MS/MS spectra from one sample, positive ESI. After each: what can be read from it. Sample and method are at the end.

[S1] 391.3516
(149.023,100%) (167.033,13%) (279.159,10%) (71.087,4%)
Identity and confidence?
Ion formula probably C21H47N2O4+. Another ion of the same compound would help confirm this. RT 2.3 min.

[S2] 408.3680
(195.123,100%) [C8H19O5+] (391.343,74%) [C22H47O5+ (loss of NH3)] (408.370,60%) [C22H50NO5+ (precursor)] (133.085,17%) (89.061,15%) (177.113,6%) (151.097,3%)
Identity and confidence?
[M+NH4]+ of C22H46O5; a weak lead is 2-[2-[2-(2-tetradecoxyethoxy)ethoxy]ethoxy]ethanol, CCCCCCCCCCCCCCOCCOCCOCCOCCO or something close to it. Confidence 0.51. RT 2.6 min.
Structure candidates for C22H46O5 [M+NH4]+, most likely first: 2-[2-[2-(2-tetradecoxyethoxy)ethoxy]ethoxy]ethanol, CCCCCCCCCCCCCCOCCOCCOCCOCCO: 51%; none of these: 49%

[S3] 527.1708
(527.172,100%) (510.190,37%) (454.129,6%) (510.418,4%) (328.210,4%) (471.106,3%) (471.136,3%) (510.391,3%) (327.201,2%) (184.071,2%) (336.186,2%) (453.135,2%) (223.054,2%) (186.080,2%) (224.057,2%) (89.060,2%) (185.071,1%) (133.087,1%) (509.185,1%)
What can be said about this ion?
Ion formula probably C23H38KO7P2+. Another ion of the same compound would help confirm this. RT 2.1 min.

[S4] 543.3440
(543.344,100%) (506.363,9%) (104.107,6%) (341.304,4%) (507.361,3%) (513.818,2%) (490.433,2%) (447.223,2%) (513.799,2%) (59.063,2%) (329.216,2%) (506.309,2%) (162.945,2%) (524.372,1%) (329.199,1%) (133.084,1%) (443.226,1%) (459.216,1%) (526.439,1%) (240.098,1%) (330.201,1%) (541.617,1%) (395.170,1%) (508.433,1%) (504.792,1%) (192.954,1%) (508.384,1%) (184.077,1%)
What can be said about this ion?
Fragments with one fitting formula: 104.107 C5H14NO+. No confident formula. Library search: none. RT 2.4 min.

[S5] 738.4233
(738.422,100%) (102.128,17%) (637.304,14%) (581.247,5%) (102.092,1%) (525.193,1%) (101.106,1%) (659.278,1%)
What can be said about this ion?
Fragments with one fitting formula: 102.128 C6H16N+, 102.092 C5H12NO+, 101.106 C5H13N2+. No confident formula. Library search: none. RT 2.6 min.

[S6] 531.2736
(531.275,100%) [C33H39O6+ (precursor)] (119.085,55%) [C9H11+] (397.202,13%) [C24H29O5+] (133.064,12%) [C9H9O+] (411.180,11%) [C24H27O6+] (263.128,10%) [C15H19O4+] (307.118,5%) [C16H19O6+] (235.147,3%) [C18H19+] (243.101,2%) [C15H15O3+]
Which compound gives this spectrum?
Ion formula probably C33H39O6+. Another ion of the same compound would help confirm this. Confidence 0.57. RT 2.6 min.

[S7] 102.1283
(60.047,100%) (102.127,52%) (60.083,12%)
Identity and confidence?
Ion formula probably C6H16N+. Some main peaks are unassigned, so the spectrum may be mixed. RT 2.4 min.

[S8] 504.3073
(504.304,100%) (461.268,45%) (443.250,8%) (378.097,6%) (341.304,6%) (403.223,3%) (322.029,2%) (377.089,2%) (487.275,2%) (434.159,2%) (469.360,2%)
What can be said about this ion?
Ion formula probably C23H48NNaO7P+. A better scan would help confirm this. RT 2.5 min.

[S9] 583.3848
(219.174,100%) [C15H23O+] (583.388,62%) [C33H51N4O5+ (precursor)] (525.375,33%) (524.372,4%)
Annotation?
Ion formula probably C33H51N4O5+. Confidence 0.57. RT 2.5 min.
Structure candidates for C33H47N3O5 [M+NH4]+, most likely first: CC(C)(C)c1cc(Cn2c(=O)[nH]c(=O)n(Cc3cc(C(C)(C)C)c(O)c(C(C)(C)C)c3)c2=O)cc(C(C)(C)C)c1O: 46%; none of these: 54%

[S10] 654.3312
(637.305,100%) [C33H51O8P2+ (loss of NH3)] (581.243,33%) [C29H43O8P2+ (loss of C4H11N)] (654.331,14%) [C33H54NO8P2+ (precursor)] (525.181,12%) [C25H35O8P2+] (393.088,5%) (337.025,4%) (469.119,3%)
What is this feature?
Tentatively CC(C)(C)c1ccc(OP2(=O)OCC3(CO2)COP(=O)(Oc2ccc(C(C)(C)C)cc2C(C)(C)C)OC3)c(C(C)(C)C)c1 (C33H50O8P2, [M+NH4]+). Confidence 0.63. RT 2.5 min.
Structure candidates for C33H50O8P2 [M+NH4]+, most likely first: CC(C)(C)c1ccc(OP2(=O)OCC3(CO2)COP(=O)(Oc2ccc(C(C)(C)C)cc2C(C)(C)C)OC3)c(C(C)(C)C)c1: 63%; none of these: 37%

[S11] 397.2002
(397.201,100%) [C24H29O5+ (precursor)] (119.086,35%) [C9H11+] (263.126,21%) [C15H19O4+] (315.222,8%) (135.079,6%) (207.101,4%) [C12H15O3+] (133.064,4%) [C9H9O+] (337.208,3%) (129.059,2%) (171.127,2%) (117.069,2%) [C9H9+] (115.054,2%) [C9H7+] (379.289,2%) (101.021,2%) (199.112,1%) (379.301,1%) (95.050,1%) (83.053,1%) (69.040,1%)
Annotation?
Ion formula C24H29O5+; adduct and structure open. Confidence 0.94. RT 2.6 min.
Structure candidates for C24H30O6 [M+H-H2O]+, most likely first: Dimethyldibenzylidene sorbitol, Cc1ccc(C2OC3COC(c4ccc(C)c(C)c4)OC3C(C(O)CO)O2)cc1C: 21%; Cc1ccc(C)c(C2OC3COC(c4cc(C)ccc4C)OC3C(C(O)CO)O2)c1: 4%; none of these: 75%

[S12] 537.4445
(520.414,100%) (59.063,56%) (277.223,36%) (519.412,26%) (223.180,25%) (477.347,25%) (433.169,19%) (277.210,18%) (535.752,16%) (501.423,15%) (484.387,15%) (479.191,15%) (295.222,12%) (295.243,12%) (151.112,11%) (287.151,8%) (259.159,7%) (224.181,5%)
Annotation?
Ion formula probably C28H61N2O7+. Another ion of the same compound would help confirm this. RT 2.5 min.

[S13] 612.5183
(577.486,100%) (595.495,81%) [C36H67O6+ (loss of NH3)] (559.475,49%) [C36H63O4+ (loss of 2 H2O + NH3)] (612.523,29%) [C36H70NO6+ (precursor)] (435.347,19%) (391.358,15%) [C26H47O2+] (405.374,11%) [C27H49O2+] (279.232,11%) [C18H31O2+] (525.375,11%) (315.252,5%) [C18H35O4+] (541.465,5%) (297.241,4%) [C18H33O3+] (421.368,3%) (417.344,3%) (403.357,3%) (185.116,3%) (375.359,3%)
What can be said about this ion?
C36H70NO6+; most likely C36H66O6 as [M+NH4]+. No structure assigned. Confidence 0.86. RT 2.4 min.

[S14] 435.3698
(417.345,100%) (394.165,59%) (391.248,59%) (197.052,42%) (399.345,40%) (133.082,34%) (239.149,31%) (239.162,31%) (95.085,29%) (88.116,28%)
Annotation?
Ion formula probably C24H51O6+. A better scan would help confirm this. RT 2.6 min.

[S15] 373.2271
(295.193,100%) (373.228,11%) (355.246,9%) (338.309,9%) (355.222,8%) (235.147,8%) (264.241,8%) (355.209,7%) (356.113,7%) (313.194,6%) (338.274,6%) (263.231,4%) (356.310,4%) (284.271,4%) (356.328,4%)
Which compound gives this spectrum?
Formula candidates: C25H29N2O+, score 0.22. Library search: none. RT 2.3 min.

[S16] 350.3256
(151.096,100%) [C6H15O4+] (333.300,46%) [C19H41O4+ (loss of NH3)] (350.324,44%) [C19H44NO4+ (precursor)] (89.060,21%) (133.086,9%)
Identity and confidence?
[M+NH4]+ of C19H40O4; a weak lead is 2-[2-(2-tridecoxyethoxy)ethoxy]ethanol, CCCCCCCCCCCCCOCCOCCOCCO or something close to it. Confidence 0.51. RT 2.3 min.
Structure candidates for C19H40O4 [M+NH4]+, most likely first: 2-[2-(2-tridecoxyethoxy)ethoxy]ethanol, CCCCCCCCCCCCCOCCOCCOCCO: 51%; none of these: 49%

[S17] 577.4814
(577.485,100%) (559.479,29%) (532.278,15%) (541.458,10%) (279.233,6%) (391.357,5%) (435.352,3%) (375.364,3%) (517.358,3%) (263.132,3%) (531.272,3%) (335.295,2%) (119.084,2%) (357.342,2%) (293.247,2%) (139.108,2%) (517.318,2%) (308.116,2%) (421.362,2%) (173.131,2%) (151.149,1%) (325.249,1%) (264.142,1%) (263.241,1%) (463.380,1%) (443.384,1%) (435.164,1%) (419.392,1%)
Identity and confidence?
Ion formula probably C36H65O5+. Another ion of the same compound would help confirm this. RT 2.6 min.

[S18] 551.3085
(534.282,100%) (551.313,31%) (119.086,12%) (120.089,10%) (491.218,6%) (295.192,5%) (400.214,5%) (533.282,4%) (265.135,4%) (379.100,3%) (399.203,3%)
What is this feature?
Precursor loses NH3 to 534.282. Fragments with one fitting formula: 119.086 C9H11+. Formula candidates: C28H47N4O3S2+, score 0.21; C30H44N2NaO6+, score 0.13. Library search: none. RT 2.1 min.

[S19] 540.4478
(540.446,100%) [C28H62NO8+ (precursor)] (327.201,50%) [C14H31O8+] (523.420,12%) [C28H59O8+ (loss of NH3)] (133.085,11%) (177.111,6%) (89.060,5%) (283.174,2%) [C12H27O7+] (221.138,2%)
Identity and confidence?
C28H62NO8+; most likely C28H58O8 as [M+NH4]+. No structure assigned. Confidence 0.87. RT 2.4 min.
Structure candidates for C28H58O8 [M+NH4]+, most likely first: CCCCCCCCCCCCCCOCCOCCOCCOCCOCCOCCOCCO: 26%; CCCCCCCCCCCCC(C)OCCOCCOCCOCCOCCOCCOCCO (in silico): 6%; none of these: 68%

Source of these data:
Organism or sample type: Homo sapiens
Clinical group: Normoglycemic
Method: reversed-phase LC-MS QTOF positive mode
Neuropathy: Neuropathy
Material: plasma
Project: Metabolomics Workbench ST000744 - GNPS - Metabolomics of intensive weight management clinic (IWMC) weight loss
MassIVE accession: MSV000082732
